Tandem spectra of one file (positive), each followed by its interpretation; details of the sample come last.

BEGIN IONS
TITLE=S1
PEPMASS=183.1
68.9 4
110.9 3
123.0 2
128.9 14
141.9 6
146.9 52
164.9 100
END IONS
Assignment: Ion formula probably C6H15O6+. The call may need more than this one scan. Retention 70.8 min. CE 35.

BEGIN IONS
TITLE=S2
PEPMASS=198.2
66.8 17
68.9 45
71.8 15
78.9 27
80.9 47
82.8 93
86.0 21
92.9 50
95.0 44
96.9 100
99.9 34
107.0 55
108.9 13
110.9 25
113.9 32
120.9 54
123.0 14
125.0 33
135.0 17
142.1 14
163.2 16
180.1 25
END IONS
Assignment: Ion formula probably C12H24NO+. The call may need more than this one scan. Retention 71.2 min. CE 35.

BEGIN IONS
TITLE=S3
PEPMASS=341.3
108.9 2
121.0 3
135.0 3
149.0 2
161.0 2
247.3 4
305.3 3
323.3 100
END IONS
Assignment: Ion formula probably C23H33O2+. The call may need more than this one scan. Retention 71.8 min. CE 35.

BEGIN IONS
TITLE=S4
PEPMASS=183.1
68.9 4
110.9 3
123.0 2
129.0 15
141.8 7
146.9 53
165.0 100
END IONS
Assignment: Ion formula probably C6H15O6+. The call may need more than this one scan. Retention 71.3 min. CE 35.

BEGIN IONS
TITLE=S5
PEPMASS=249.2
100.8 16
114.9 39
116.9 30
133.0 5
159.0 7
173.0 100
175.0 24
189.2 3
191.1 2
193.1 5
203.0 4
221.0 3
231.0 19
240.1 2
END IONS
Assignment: Ion formula probably C13H29O4+. The call may need more than this one scan. Retention 71.7 min. CE 35.

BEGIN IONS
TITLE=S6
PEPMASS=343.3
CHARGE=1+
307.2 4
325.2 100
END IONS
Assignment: Ion formula probably C20H39O2S+. The call may need more than this one scan. Retention 70.8 min. CE 35.

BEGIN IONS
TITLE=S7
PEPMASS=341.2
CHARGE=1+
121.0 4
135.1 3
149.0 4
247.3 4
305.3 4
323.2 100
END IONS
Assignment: Ion formula probably C23H33O2+. The call may need more than this one scan. Retention 71.3 min. CE 35.

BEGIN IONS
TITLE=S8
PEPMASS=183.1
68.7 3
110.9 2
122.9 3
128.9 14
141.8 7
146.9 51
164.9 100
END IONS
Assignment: Ion formula probably C6H15O6+. The call may need more than this one scan. Retention 71.4 min. CE 35.

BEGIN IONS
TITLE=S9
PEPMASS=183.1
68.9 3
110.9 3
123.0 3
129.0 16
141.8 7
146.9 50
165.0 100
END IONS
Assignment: Ion formula probably C6H15O6+. The call may need more than this one scan. Retention 71.9 min. CE 35.

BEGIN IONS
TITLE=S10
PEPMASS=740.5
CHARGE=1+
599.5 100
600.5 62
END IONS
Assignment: Ion formula probably C41H75NO8P+. The call may need more than this one scan. Retention 71.3 min. CE 35.

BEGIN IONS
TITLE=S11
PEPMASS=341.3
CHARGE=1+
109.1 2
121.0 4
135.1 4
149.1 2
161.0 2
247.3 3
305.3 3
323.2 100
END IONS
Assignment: Ion formula probably C23H33O2+. The call may need more than this one scan. Estimated probability 0.75. Retention 70.8 min. CE 35.

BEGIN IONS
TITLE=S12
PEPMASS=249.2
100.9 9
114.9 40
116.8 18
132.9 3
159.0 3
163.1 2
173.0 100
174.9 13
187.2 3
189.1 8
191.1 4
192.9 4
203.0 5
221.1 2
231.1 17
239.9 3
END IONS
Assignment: Ion formula probably C13H29O4+. The call may need more than this one scan. Retention 71.2 min. CE 35.

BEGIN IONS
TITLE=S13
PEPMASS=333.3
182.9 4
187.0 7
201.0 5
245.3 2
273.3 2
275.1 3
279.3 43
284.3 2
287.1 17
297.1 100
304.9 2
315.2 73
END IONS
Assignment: Ion formula probably C18H37O5+. The call may need more than this one scan. Retention 71.5 min. CE 35.

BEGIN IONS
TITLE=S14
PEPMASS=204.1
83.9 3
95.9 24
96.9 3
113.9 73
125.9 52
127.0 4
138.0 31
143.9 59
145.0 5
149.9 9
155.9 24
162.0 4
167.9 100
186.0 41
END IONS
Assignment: Ion formula probably C8H14NO5+. The call may need more than this one scan. Retention 71.1 min. CE 35.

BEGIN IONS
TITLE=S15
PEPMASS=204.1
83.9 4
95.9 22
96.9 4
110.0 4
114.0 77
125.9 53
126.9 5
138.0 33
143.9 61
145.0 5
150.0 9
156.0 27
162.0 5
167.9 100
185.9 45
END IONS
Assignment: Ion formula probably C8H14NO5+. The call may need more than this one scan. Retention 71.5 min. CE 35.

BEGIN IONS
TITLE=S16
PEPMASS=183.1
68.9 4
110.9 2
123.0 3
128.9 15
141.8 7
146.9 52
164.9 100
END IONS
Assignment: Ion formula probably C6H15O6+. The call may need more than this one scan. Retention 72.0 min. CE 35.

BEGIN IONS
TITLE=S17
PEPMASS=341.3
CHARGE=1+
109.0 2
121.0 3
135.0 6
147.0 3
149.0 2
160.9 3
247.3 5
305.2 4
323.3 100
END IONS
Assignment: Ion formula probably C23H33O2+. The call may need more than this one scan. Retention 71.3 min. CE 35.

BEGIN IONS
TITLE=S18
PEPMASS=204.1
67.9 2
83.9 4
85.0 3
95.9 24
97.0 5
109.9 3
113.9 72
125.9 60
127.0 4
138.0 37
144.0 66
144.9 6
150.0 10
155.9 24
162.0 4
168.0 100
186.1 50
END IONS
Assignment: Ion formula probably C8H14NO5+. The call may need more than this one scan. Retention 71.0 min. CE 35.

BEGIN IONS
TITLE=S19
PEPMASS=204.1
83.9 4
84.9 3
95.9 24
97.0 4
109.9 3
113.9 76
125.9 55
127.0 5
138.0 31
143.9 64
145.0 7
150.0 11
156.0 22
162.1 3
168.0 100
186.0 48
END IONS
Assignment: Ion formula probably C8H14NO5+. The call may need more than this one scan. Retention 71.7 min. CE 35.

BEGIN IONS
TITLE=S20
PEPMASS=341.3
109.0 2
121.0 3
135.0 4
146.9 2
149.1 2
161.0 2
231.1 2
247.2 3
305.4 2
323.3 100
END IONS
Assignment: Ion formula probably C23H33O2+. The call may need more than this one scan. Retention 71.7 min. CE 35.

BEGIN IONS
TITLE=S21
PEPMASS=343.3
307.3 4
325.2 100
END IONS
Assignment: Ion formula probably C20H39O2S+. The call may need more than this one scan. Retention 71.9 min. CE 35.

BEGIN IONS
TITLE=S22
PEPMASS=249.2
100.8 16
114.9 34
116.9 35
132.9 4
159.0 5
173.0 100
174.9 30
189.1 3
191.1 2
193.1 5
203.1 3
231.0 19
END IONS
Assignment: Ion formula probably C13H29O4+. The call may need more than this one scan. Retention 71.7 min. CE 35.

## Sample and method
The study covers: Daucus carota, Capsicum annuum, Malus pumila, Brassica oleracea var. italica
MS platform: LTQ-FT (Thermo Fisher Scientific)
This injection: isolate: KDRI2022_SE62_KP001; tissue: fruit; organism: Malus pumila
Title: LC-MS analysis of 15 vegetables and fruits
